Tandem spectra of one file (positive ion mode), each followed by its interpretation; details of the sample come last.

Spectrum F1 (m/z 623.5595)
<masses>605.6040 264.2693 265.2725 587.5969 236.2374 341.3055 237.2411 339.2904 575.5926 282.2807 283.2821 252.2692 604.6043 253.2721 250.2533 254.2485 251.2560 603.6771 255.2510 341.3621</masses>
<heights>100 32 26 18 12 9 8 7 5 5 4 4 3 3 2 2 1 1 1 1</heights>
The ion is C39H75O5+. Much of the strong signal is not assigned to this ion. Retention time: 8.5 min.

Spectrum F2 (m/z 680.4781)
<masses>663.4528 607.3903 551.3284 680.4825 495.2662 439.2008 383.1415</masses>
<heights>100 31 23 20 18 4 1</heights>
Likely Tris(2,4-di-tert-butylphenyl)phosphate, CC(C)(C)c1ccc(OP(=O)(Oc2ccc(C(C)(C)C)cc2C(C)(C)C)Oc2ccc(C(C)(C)C)cc2C(C)(C)C)c(C(C)(C)C)c1 (C42H63O4P, [M+NH4]+). (p = 0.73). Retention time: 7.9 min.
Structure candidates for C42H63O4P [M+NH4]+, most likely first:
Tris(2,4-di-tert-butylphenyl)phosphate, CC(C)(C)c1ccc(OP(=O)(Oc2ccc(C(C)(C)C)cc2C(C)(C)C)Oc2ccc(C(C)(C)C)cc2C(C)(C)C)c(C(C)(C)C)c1, p=73%
tris(3,5-ditert-butylphenyl) phosphate, CC(C)(C)c1cc(OP(=O)(Oc2cc(C(C)(C)C)cc(C(C)(C)C)c2)Oc2cc(C(C)(C)C)cc(C(C)(C)C)c2)cc(C(C)(C)C)c1, p=4%
other, p=23%
Fragment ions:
m/z 680.4825 C42H67NO4P+ (precursor)
m/z 663.4528 C42H64O4P+ loss of NH3
m/z 607.3903 C38H56O4P+ loss of C4H11N
m/z 551.3284 C34H48O4P+
m/z 495.2662 C30H40O4P+
m/z 439.2008 C26H32O4P+

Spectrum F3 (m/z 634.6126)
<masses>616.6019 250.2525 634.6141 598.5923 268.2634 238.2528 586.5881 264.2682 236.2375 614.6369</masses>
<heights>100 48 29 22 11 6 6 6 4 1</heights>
Ion C41H80NO3+, likely [M+H]+ of C41H79NO3; structure open. Class: Sphingolipids. (p = 0.99). Retention time: 8.3 min.
Fragment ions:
m/z 634.6141 C41H80NO3+ (precursor)
m/z 616.6019 C41H78NO2+ loss of H2O
m/z 598.5923 C41H76NO+ loss of 2 H2O
m/z 586.5881 C40H76NO+ loss of CH4O2
m/z 268.2634 C17H34NO+
m/z 264.2682 C18H34N+
m/z 250.2525 C17H32N+
m/z 238.2528 C16H32N+
m/z 236.2375 C16H30N+

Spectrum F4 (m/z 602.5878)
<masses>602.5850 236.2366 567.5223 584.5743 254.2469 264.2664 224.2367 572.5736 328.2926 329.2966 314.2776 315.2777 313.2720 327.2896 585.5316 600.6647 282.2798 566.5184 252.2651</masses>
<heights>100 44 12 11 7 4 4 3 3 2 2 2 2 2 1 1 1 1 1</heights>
A weak lead: Cer 40:2;O2, C40H77NO3, [M+H-H2O]+. (p = 0.54). Retention time: 8.0 min.
Fragment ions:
m/z 602.5850 C40H76NO2+ (precursor)
m/z 584.5743 C40H74NO+ loss of H2O
m/z 572.5736 C39H74NO+ loss of CH2O
m/z 264.2664 C18H34N+
m/z 254.2469 C16H32NO+
m/z 236.2366 C16H30N+
m/z 224.2367 C15H30N+

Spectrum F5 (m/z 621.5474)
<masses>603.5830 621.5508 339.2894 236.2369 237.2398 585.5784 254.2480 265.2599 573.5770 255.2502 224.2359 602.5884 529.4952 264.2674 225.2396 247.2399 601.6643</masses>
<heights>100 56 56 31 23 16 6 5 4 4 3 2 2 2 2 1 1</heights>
Best ion formula, uncertain: C39H73O5+. Much of the strong signal is not assigned to this ion. Retention time: 8.0 min.

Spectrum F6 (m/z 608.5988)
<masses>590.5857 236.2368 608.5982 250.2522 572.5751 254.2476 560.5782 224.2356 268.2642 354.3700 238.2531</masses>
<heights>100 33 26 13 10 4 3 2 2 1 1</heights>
A weak lead: Cer 39:1;O2, C39H77NO3, [M+H]+. (p = 0.62). Retention time: 8.3 min.
Fragment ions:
m/z 608.5982 C39H78NO3+ (precursor)
m/z 590.5857 C39H76NO2+ loss of H2O
m/z 572.5751 C39H74NO+ loss of 2 H2O
m/z 254.2476 C16H32NO+
m/z 250.2522 C17H32N+
m/z 236.2368 C16H30N+

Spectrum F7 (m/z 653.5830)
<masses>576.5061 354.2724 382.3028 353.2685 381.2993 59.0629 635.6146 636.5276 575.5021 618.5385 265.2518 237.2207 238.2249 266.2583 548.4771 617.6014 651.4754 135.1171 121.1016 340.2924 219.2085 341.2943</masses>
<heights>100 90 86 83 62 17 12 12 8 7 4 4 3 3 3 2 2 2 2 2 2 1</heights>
The ion is C39H77N2O5+. This ion alone may not settle the call. Retention time: 8.0 min.

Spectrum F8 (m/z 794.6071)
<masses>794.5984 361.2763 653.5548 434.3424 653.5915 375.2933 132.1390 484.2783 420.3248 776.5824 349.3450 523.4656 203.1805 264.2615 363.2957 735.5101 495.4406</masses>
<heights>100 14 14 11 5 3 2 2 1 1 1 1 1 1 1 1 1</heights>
Best ion formula, uncertain: C46H85NO7P+. Retention time: 8.1 min.
Fragment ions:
m/z 794.5984 C46H85NO7P+ (precursor)
m/z 653.5915 C44H77O3+
m/z 653.5548 C43H73O4+
m/z 349.3450 C24H45O+
m/z 203.1805 C15H23+
m/z 132.1390 C7H18NO+

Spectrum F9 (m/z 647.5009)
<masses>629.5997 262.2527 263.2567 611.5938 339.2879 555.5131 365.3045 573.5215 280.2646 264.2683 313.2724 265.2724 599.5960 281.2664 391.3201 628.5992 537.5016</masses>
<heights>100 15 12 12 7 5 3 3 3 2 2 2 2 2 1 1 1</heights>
Best ion formula, uncertain: C38H72KO5+. This ion alone may not settle the call. Much of the strong signal is not assigned to this ion. Retention time: 8.2 min.

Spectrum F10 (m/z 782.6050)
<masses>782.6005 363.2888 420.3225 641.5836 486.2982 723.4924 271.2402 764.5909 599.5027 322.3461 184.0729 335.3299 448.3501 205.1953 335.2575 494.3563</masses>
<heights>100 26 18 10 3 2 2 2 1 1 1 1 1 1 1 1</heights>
A weak lead: PE O-40:4, C45H84NO7P, [M+H]+. (p = 0.59). Retention time: 8.1 min.
Fragment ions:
m/z 782.6005 C45H85NO7P+ (precursor)
m/z 764.5909 C45H83NO6P+ loss of H2O
m/z 641.5836 C43H77O3+
m/z 599.5027 C39H67O4+
m/z 486.2982 C25H45NO6P+
m/z 420.3225 C22H47NO4P+
m/z 363.2888 C23H39O3+
m/z 335.3299 C23H43O+
m/z 322.3461 C22H44N+
m/z 271.2402 C20H31+
m/z 184.0729 C5H15NO4P+

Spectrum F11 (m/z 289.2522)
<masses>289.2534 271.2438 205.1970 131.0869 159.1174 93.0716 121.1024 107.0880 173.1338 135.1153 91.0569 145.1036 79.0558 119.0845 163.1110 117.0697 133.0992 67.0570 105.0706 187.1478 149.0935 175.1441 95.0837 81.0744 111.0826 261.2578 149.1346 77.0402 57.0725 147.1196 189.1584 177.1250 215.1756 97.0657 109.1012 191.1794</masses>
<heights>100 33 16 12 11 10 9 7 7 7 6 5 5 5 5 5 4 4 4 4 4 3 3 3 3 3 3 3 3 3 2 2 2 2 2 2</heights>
The ion is C20H33O+. Possibly formed in the source. Retention time: 8.4 min.

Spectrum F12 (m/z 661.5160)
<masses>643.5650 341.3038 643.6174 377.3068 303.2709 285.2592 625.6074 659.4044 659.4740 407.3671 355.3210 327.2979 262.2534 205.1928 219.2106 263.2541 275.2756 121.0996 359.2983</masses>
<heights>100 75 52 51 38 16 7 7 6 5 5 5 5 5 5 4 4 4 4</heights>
The ion is C39H74KO5+. This ion alone may not settle the call. Retention time: 8.5 min.

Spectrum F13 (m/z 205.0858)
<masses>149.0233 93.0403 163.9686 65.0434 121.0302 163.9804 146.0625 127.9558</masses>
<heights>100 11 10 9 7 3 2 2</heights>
[M+H-H2O]+ of C12H14O4; probably Monobutyl phthalate, CCCCOC(=O)c1ccccc1C(=O)O or a near isomer. Class: Benzene and substituted derivatives. (p = 0.81). Retention time: 7.9 min.
Structure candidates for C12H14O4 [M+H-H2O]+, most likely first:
Monobutyl phthalate, CCCCOC(=O)c1ccccc1C(=O)O, p=39%
other, p=61%
Fragment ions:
m/z 149.0233 C8H5O3+ loss of C4H8

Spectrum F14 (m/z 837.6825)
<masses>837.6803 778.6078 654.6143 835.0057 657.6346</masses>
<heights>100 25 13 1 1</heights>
Ion C47H95N2NaO6P+, likely [M+Na]+ of C47H95N2O6P; structure open. (p = 0.82). Retention time: 8.2 min.
Fragment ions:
m/z 837.6803 C47H95N2NaO6P+ (precursor)
m/z 778.6078 C44H86NNaO6P+ loss of C3H9N

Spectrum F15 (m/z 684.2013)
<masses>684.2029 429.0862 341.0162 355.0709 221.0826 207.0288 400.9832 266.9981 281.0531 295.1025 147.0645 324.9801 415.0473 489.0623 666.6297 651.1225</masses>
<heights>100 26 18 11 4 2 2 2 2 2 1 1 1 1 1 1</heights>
Likely siloxane background ion. (p = 0.95). Retention time: 8.1 min.

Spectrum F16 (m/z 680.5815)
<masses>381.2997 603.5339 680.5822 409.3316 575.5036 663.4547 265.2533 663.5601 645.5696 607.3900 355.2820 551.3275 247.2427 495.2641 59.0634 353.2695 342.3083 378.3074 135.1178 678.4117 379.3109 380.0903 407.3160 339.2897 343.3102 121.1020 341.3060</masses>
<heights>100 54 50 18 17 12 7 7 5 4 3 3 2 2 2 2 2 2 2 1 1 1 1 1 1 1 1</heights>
Ion C41H78NO6+, likely [M+NH4]+ of C41H74O6; structure open. A better scan would help confirm this. (p = 0.83). Retention time: 8.5 min.
Fragment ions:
m/z 680.5822 C41H78NO6+ (precursor)
m/z 663.5601 C41H75O6+ loss of NH3
m/z 603.5339 C39H71O4+ loss of C2H7NO2
m/z 575.5036 C37H67O4+
m/z 409.3316 C25H45O4+
m/z 381.2997 C23H41O4+
m/z 265.2533 C18H33O+

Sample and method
Species: Homo sapiens
This injection: genotype: non-targeting shRNA control; material: HuH-7_Lok liver cell line cells; dose: 200 µM oleate for 24 h; strain: HuH-7_Lok; medium: delipidated serum DMEM; treatment: BSA-oleate
Project: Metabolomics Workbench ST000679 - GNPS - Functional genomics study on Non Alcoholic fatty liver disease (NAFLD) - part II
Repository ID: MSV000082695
